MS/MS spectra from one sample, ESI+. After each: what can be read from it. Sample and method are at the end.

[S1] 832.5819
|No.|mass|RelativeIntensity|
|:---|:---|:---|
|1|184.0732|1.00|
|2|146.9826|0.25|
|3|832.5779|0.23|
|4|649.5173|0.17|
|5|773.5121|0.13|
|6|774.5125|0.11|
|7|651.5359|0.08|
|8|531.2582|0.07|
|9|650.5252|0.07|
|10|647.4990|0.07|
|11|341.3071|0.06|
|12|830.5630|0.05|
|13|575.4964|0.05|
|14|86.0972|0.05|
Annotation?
Peaks explained: 651.5359 C43H71O4+, 86.0972 C5H12N+. Tentative composition C46H84NNaO8P+. Class: Glycerophospholipids. Confidence 0.61. RT 8.2 min.

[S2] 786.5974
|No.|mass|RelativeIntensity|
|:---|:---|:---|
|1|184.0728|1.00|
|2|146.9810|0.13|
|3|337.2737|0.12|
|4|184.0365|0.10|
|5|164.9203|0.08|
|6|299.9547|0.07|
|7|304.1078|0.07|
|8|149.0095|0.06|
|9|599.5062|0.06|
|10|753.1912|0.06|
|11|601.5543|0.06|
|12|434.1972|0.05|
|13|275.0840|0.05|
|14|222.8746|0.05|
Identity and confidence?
Tentative composition C44H85NO8P+. Confidence 0.89. RT 11.6 min.

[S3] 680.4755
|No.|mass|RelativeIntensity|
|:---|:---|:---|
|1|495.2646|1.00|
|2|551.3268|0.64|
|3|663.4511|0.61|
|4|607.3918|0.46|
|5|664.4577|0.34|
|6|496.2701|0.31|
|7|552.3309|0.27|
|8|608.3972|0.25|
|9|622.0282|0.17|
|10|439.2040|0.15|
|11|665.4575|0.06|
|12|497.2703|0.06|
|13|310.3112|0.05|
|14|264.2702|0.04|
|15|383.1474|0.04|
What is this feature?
[M+NH4]+ of C42H63O4P, probably Tris(2,4-di-tert-butylphenyl)phosphate, CC(C)(C)c1ccc(OP(=O)(Oc2ccc(C(C)(C)C)cc2C(C)(C)C)Oc2ccc(C(C)(C)C)cc2C(C)(C)C)c(C(C)(C)C)c1. Class: Organic phosphoric acids and derivatives. Confidence 0.79. RT 9.9 min.
Structure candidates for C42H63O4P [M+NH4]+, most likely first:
- Tris(2,4-di-tert-butylphenyl)phosphate, CC(C)(C)c1ccc(OP(=O)(Oc2ccc(C(C)(C)C)cc2C(C)(C)C)Oc2ccc(C(C)(C)C)cc2C(C)(C)C)c(C(C)(C)C)c1 (79%)
- something else (21%)

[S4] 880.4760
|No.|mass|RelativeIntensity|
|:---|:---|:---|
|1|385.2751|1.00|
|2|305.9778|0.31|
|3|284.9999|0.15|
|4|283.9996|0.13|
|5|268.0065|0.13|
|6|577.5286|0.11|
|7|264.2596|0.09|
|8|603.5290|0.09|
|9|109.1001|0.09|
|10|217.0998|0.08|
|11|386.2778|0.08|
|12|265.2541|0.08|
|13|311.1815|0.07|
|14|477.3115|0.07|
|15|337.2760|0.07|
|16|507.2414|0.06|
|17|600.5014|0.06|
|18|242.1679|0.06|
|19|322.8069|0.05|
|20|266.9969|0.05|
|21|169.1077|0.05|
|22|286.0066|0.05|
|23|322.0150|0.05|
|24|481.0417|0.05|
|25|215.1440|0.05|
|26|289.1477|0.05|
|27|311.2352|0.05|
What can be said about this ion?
Low-mass fragments fit 169.1077 C7H13N4O+, 109.1001 C8H13+. RT 9.9 min.

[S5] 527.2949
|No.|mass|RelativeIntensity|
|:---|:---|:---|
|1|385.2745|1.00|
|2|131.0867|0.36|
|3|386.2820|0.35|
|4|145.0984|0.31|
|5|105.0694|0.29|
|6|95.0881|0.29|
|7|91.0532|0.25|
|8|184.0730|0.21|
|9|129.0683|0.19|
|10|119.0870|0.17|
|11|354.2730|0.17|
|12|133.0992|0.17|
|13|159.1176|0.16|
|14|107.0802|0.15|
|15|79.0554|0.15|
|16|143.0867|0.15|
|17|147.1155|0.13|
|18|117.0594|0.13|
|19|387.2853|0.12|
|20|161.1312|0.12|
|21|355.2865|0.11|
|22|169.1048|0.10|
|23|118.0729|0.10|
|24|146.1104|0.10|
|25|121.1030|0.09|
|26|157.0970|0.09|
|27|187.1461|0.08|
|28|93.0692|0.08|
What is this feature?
Composition C27H45NO7P+; not identified further. Class: Glycerophospholipids. What was isolated is the M+1 isotope of that ion. Confidence 0.93. RT 6.3 min.

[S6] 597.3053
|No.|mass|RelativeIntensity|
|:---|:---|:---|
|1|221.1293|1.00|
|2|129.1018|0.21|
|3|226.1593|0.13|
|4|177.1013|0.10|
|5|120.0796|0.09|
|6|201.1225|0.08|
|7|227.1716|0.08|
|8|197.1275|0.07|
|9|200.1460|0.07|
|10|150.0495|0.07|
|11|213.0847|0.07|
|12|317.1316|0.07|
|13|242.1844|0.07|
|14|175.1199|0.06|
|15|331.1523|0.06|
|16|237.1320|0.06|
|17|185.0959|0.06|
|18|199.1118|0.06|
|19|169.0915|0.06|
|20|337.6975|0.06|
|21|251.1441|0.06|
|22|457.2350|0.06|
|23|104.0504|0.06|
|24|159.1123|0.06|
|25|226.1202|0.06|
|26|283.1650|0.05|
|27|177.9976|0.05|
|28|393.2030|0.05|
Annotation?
Low-mass fragments fit 159.1123 C7H15N2O2+, 129.1018 C6H13N2O+, 120.0796 C8H10N+. RT 4.2 min.

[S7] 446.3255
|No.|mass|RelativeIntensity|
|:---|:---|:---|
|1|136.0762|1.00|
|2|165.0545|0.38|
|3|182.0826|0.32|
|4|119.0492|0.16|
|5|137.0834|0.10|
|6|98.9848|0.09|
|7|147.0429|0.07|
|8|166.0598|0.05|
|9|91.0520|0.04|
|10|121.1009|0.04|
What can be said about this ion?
Composition C27H44NO4+; not identified further. Class: Carboxylic acids and derivatives. This scan alone may not settle the call. Confidence 0.97. RT 7.9 min.

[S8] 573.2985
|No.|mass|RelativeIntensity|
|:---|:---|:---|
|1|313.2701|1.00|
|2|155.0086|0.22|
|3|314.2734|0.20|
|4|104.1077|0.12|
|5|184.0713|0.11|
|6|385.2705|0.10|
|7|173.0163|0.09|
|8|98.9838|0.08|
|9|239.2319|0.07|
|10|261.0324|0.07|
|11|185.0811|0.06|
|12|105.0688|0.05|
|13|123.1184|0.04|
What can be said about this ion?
Fragments: 385.2705 C18H42O6P+, 185.0811 C9H13O4+, 105.0688 C8H9+, 98.9838 H4O4P+. Composition C25H50O12P+; not identified further. Much of the strong signal is not assigned to this ion. RT 6.4 min.

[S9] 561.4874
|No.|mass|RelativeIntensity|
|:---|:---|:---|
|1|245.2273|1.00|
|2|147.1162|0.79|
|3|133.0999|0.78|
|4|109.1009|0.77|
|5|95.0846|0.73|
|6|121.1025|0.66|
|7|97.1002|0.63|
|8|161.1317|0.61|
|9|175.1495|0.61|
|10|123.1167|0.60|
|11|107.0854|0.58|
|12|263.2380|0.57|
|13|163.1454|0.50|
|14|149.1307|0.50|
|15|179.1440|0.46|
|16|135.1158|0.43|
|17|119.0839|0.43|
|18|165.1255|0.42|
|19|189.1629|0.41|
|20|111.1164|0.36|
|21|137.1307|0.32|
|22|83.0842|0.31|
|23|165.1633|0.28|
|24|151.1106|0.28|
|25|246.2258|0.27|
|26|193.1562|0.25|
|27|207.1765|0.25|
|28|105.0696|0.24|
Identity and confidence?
Composition C36H65O4+; not identified further. Class: Fatty Acyls. Confidence 1.00. RT 8.3 min.

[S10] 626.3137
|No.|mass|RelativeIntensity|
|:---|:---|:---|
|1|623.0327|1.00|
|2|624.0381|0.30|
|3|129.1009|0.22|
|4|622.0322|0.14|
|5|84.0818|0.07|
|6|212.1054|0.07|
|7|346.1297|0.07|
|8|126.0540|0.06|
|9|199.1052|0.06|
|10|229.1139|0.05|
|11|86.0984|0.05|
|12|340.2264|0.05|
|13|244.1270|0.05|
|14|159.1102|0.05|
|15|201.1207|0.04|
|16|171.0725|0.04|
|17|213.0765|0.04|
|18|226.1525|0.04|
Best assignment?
Tentative composition C30H45N5NaO8+. Another ion of the same compound would help confirm this. Much of the strong signal is not assigned to this ion. RT 4.2 min.

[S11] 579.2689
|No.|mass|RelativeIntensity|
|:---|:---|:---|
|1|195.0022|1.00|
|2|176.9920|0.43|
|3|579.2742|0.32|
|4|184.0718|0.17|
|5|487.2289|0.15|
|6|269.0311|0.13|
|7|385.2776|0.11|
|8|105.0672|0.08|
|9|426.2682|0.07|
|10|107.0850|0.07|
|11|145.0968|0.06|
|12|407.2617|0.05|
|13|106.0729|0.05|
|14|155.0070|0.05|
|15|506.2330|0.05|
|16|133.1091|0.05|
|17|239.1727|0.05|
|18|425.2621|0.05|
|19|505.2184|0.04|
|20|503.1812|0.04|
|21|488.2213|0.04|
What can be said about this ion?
A weak lead: LPG 22:6, C28H45O9P, [M+Na]+. This scan alone may not settle the call. Confidence 0.68. RT 6.5 min.

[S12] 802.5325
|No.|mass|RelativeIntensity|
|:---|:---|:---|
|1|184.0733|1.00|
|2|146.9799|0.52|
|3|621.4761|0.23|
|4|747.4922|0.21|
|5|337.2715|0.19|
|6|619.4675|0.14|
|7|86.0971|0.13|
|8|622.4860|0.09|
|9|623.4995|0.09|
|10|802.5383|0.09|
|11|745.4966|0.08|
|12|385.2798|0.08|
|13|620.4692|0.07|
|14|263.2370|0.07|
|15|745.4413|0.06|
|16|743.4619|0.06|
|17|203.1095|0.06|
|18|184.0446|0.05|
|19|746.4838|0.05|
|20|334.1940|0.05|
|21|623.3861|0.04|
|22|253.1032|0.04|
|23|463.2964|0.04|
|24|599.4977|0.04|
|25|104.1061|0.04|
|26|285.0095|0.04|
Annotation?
Main product ions: 747.4922 C43H72O8P+, 337.2715 C21H37O3+, 86.0971 C5H12N+. Probably PC 38:8, C46H76NO8P, as [M+H]+. Confidence 0.85. RT 9.3 min.

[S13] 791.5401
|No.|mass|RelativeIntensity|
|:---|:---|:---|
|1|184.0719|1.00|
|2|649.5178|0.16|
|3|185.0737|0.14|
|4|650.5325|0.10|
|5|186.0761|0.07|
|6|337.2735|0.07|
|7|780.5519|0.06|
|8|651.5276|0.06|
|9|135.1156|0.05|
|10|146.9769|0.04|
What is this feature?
A weak lead: PE 40:7, C45H76NO8P, [M+H]+. What was isolated is the M+1 isotope of that ion. Confidence 0.64. RT 8.8 min.

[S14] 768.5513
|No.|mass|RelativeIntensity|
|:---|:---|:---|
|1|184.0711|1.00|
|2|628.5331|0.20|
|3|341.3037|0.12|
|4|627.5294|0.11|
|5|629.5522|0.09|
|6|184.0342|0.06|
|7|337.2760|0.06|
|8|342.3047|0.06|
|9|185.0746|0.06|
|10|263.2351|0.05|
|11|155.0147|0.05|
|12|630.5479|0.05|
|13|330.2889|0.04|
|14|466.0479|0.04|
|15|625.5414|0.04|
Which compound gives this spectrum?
Composition C43H79NO8P+; not identified further. RT 8.2 min.

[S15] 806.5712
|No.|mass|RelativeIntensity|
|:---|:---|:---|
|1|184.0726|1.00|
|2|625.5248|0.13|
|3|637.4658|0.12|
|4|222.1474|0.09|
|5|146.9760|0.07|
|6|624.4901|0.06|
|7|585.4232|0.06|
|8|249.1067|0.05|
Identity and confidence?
Tentative composition C46H81NO8P+. Confidence 0.56. RT 11.3 min.

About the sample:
Source: Mus musculus
Mass spectrometer: maXis
Preparation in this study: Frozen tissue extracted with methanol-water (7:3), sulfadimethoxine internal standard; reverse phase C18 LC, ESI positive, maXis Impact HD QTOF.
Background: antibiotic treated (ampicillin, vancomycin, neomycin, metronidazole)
Extract: methanol-water (7:3)
Material: jejunum
Health: healthy
Treatment: gavage of Taurocholic acid
Method: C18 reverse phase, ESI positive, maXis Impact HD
Dataset: Antibiotic Mice All Tissue
